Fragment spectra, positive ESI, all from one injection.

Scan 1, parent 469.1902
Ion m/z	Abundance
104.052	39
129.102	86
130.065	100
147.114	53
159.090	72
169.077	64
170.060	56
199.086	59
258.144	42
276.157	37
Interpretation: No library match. No confident formula. Low-mass fragments fit 130.065 C9H8N+, 129.102 C6H13N2O+. Often a marker: 130.065 (indole methylene); isomers are possible. Retention time: 3.2 min.

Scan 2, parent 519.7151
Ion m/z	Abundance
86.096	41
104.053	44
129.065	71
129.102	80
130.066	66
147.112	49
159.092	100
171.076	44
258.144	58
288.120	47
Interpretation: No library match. No confident formula. Low-mass fragments fit 159.092 C10H11N2+, 147.112 C6H15N2O2+, 129.065 C5H9N2O2+, 86.096 C5H12N+. Often a marker: 159.092 (tryptophan immonium), 86.096 (leucine or isoleucine immonium); isomers are possible. Retention time: 3.3 min.

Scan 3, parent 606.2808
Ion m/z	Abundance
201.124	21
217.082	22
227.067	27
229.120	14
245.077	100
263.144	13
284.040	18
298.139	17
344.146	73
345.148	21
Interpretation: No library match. No confident formula. Retention time: 3.5 min.

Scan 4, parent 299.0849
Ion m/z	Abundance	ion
155.061	6	C10H7N2+
211.123	17	C14H15N2+
213.048	41	C12H9N2S+
214.055	20	C12H10N2S+•
222.114	11	C15H14N2+•
227.063	7	C13H11N2S+
240.034	8
255.095	100	C15H15N2S+
256.098	13
299.085	55	precursor
Interpretation: Tentative composition C16H15N2O2S+. Retention time: 3.6 min.

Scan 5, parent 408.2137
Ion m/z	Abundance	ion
84.045	11	C4H6NO+
86.097	80	C5H12N+
102.055	18	C4H8NO2+
120.081	82	C8H10N+
166.087	100	C9H12NO2+
167.090	10
215.139	61	C10H19N2O3+
231.113	53	C13H15N2O2+
243.134	19	C11H19N2O4+
277.118	70	C14H17N2O4+
Interpretation: Ion C20H30N3O6+, likely [M+H]+ of C20H29N3O6; structure open. Retention time: 3.7 min.
Ranked candidates for C20H29N3O6 [M+H]+: Ile-Glu-Phe, CCC(C)C(N)C(=O)NC(CCC(=O)O)C(=O)NC(Cc1ccccc1)C(=O)O, p=17%; Leu-Glu-Phe, CC(C)CC(N)C(=O)NC(CCC(=O)O)C(=O)NC(Cc1ccccc1)C(=O)O, p=13%; other, p=70%

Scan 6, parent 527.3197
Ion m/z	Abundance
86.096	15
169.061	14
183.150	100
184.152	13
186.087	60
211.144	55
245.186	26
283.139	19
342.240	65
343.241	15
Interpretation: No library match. No confident formula. Low-mass fragments fit 86.096 C5H12N+. Retention time: 3.7 min.

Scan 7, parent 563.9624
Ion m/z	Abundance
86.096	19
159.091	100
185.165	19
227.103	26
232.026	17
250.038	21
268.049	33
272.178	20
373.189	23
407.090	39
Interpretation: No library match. No confident formula. Low-mass fragments fit 159.091 C10H11N2+, 86.096 C5H12N+. Often a marker: 159.091 (tryptophan immonium), 86.096 (leucine or isoleucine immonium); isomers are possible. Retention time: 3.8 min.

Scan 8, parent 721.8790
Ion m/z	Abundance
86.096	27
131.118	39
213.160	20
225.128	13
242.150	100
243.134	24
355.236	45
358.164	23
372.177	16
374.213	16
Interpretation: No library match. No confident formula. Low-mass fragments fit 131.118 C6H15N2O+, 86.096 C5H12N+. Often a marker: 86.096 (leucine or isoleucine immonium); isomers are possible. Retention time: 3.8 min.

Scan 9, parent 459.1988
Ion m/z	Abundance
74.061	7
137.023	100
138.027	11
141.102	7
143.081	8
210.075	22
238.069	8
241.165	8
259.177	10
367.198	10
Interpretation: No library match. Ranked ion formulas (unconfirmed): C21H27N6O6+ (100% of fragment height). Top candidate: [M+H]+ of C21H26N6O6. If C21H27N6O6+: fragment formulas: 241.165 C11H21N4O2+, 210.075 C10H12NO4+, 143.081 C6H11N2O2+, 141.102 C7H13N2O+, 137.023 C7H5O3+, 74.061 C3H8NO+. Retention time: 3.9 min.

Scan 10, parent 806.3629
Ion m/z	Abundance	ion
233.095	35
261.090	100
344.146	62
345.148	17
374.175	21
489.205	18
604.230	55	C24H38N5O11S+
605.238	19
717.313	21	C30H49N6O12S+
806.361	24	precursor
Interpretation: Tentative composition C33H56N7O14S+. Retention time: 3.9 min.

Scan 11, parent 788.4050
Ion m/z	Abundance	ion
201.125	45
229.119	86
243.133	50	C11H19N2O4+
259.092	58
342.202	56
372.178	49
471.245	62
487.206	67	C22H33NO11+•
600.290	100
713.373	42	C32H53N6O12+
Interpretation: Ion C34H58N7O14+, likely [M+H]+ of C34H57N7O14; structure open. Retention time: 4.0 min.

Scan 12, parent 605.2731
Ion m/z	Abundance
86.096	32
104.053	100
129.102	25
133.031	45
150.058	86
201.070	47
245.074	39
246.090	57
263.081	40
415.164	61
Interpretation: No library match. No confident formula. Low-mass fragments fit 129.102 C6H13N2O+, 86.096 C5H12N+. Often a marker: 86.096 (leucine or isoleucine immonium); isomers are possible. Retention time: 4.0 min.

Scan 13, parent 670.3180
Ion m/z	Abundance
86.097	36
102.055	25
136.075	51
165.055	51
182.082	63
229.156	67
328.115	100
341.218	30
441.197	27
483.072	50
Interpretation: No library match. No confident formula. Low-mass fragments fit 102.055 C4H8NO2+, 86.097 C5H12N+. Often a marker: 86.097 (leucine or isoleucine immonium); isomers are possible. Retention time: 4.0 min.

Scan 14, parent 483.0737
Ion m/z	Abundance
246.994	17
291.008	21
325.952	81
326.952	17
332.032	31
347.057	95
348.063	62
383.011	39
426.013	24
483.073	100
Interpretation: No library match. No confident formula. Retention time: 4.0 min.

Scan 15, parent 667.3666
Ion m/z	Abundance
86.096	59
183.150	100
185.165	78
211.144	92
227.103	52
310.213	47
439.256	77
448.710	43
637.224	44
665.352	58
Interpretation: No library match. No confident formula. Low-mass fragments fit 86.096 C5H12N+. Often a marker: 86.096 (leucine or isoleucine immonium); isomers are possible. Retention time: 4.2 min.

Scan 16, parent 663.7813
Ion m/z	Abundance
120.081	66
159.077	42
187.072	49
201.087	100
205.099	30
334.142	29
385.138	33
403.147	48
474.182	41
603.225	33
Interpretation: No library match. No confident formula. Low-mass fragments fit 120.081 C8H10N+. Often a marker: 120.081 (phenylalanine immonium); isomers are possible. Retention time: 4.3 min.

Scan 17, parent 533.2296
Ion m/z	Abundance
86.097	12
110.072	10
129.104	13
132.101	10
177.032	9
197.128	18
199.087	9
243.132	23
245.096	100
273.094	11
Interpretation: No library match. No confident formula. Low-mass fragments fit 86.097 C5H12N+. Retention time: 4.3 min.

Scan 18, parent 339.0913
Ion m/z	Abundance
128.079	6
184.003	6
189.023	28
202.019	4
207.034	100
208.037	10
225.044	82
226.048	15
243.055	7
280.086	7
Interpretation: Reads as siloxane background ion. Retention time: 4.3 min.

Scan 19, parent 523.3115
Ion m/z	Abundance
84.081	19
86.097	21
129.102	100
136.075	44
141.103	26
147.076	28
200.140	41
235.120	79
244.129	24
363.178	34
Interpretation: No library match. No confident formula. Low-mass fragments fit 147.076 C5H11N2O3+, 141.103 C7H13N2O+, 86.097 C5H12N+, 84.081 C5H10N+. Often a marker: 86.097 (leucine or isoleucine immonium), 84.081 (lysine or pipecolate immonium); isomers are possible. Retention time: 4.4 min.

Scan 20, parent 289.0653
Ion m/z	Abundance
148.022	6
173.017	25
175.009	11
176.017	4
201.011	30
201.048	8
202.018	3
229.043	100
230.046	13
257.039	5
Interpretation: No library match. Ranked ion formulas (unconfirmed): C14H13N2O3S+ (72% of fragment height). Neutral losses: C2H4O2 to 229.043. Retention time: 4.6 min.

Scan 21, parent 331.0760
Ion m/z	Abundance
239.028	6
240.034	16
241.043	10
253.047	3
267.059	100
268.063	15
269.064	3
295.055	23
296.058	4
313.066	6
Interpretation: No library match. No confident formula. Neutral losses: 2 H2O to 295.055, CH2O2 + H2O to 267.059. Retention time: 4.6 min.

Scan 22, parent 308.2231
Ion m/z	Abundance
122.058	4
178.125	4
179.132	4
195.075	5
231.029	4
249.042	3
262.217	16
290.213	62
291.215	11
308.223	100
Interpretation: Ion formula C18H30NO3+; adduct and structure open. A better scan would help confirm this. Retention time: 4.7 min.

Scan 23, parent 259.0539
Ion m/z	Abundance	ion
172.021	35	C10H6NS+
173.002	3
173.023	6
186.039	3
200.017	12	C11H6NOS+
208.064	3
241.043	100	C13H9N2OS+
242.047	10
243.041	3
Interpretation: Ion C13H11N2O2S+, likely [M+H]+ of C13H10N2O2S; structure open. Retention time: 4.8 min.

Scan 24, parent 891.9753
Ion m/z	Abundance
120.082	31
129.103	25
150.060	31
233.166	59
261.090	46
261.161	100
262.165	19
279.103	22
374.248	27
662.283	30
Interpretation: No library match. No confident formula. Low-mass fragments fit 129.103 C6H13N2O+. Retention time: 5.0 min.

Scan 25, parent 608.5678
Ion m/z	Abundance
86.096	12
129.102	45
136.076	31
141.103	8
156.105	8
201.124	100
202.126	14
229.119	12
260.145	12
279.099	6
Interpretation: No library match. No confident formula. Low-mass fragments fit 141.103 C7H13N2O+, 136.076 C8H10NO+, 86.096 C5H12N+. Often a marker: 136.076 (tyrosine immonium); isomers are possible. Retention time: 5.0 min.

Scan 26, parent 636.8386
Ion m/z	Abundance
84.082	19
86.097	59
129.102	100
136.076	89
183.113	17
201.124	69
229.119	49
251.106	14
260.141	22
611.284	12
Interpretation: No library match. No confident formula. Low-mass fragments fit 129.102 C6H13N2O+, 86.097 C5H12N+, 84.082 C5H10N+. Often a marker: 86.097 (leucine or isoleucine immonium), 84.082 (lysine or pipecolate immonium); isomers are possible. Retention time: 5.0 min.

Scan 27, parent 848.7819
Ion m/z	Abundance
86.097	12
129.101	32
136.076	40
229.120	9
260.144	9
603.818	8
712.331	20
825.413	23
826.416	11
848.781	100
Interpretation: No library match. No confident formula. Low-mass fragments fit 136.076 C8H10NO+, 86.097 C5H12N+. Often a marker: 136.076 (tyrosine immonium), 86.097 (leucine or isoleucine immonium); isomers are possible. Retention time: 5.0 min.

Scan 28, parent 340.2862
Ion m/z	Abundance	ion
97.102	2
114.128	78	C7H16N+
115.131	8
128.072	2
140.144	18
182.157	3
200.167	3
279.233	2
322.275	2
340.287	100	precursor
Interpretation: Ion C20H38NO3+, likely [M+H]+ of C20H37NO3; structure open. Retention time: 5.1 min.

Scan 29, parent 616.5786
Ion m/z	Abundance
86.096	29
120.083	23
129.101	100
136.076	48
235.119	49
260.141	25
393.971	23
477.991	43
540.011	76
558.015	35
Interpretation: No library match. No confident formula. Low-mass fragments fit 86.096 C5H12N+. Often a marker: 86.096 (leucine or isoleucine immonium); isomers are possible. Retention time: 5.1 min.

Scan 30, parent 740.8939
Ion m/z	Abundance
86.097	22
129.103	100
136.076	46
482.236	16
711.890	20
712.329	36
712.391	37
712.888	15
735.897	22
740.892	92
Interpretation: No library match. No confident formula. Low-mass fragments fit 136.076 C8H10NO+, 129.103 C6H13N2O+, 86.097 C5H12N+. Often a marker: 136.076 (tyrosine immonium), 86.097 (leucine or isoleucine immonium); isomers are possible. Retention time: 5.1 min.

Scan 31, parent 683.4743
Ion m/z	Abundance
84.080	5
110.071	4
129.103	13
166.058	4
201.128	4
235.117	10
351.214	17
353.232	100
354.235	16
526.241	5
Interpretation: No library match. No confident formula. Low-mass fragments fit 129.103 C6H13N2O+, 84.080 C5H10N+. Retention time: 5.2 min.

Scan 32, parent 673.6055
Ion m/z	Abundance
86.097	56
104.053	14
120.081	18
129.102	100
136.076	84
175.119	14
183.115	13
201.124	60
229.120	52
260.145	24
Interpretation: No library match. Ranked ion formulas (unconfirmed): C39H81N2O6+ (64% of fragment height). Low-mass fragments fit 120.081 C8H10N+, 86.097 C5H12N+. Often a marker: 120.081 (phenylalanine immonium), 86.097 (leucine or isoleucine immonium); isomers are possible. Retention time: 5.2 min.

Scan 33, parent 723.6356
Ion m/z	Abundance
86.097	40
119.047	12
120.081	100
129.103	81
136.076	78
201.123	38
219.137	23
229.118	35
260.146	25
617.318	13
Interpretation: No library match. No confident formula. Low-mass fragments fit 136.076 C8H10NO+, 129.103 C6H13N2O+, 120.081 C8H10N+, 86.097 C5H12N+. Often a marker: 136.076 (tyrosine immonium), 120.081 (phenylalanine immonium), 86.097 (leucine or isoleucine immonium); isomers are possible. Retention time: 5.2 min.

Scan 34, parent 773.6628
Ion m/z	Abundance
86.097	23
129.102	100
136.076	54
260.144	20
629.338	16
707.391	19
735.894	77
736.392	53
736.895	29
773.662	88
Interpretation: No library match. No confident formula. Low-mass fragments fit 136.076 C8H10NO+, 86.097 C5H12N+. Often a marker: 136.076 (tyrosine immonium), 86.097 (leucine or isoleucine immonium); isomers are possible. Retention time: 5.5 min.

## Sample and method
Source given for the study: food metagenome
Instrument: maXis
Study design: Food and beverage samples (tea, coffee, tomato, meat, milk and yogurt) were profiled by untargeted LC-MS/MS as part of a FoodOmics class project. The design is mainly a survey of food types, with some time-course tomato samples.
Material: turkey
Extract: ethanol
Method: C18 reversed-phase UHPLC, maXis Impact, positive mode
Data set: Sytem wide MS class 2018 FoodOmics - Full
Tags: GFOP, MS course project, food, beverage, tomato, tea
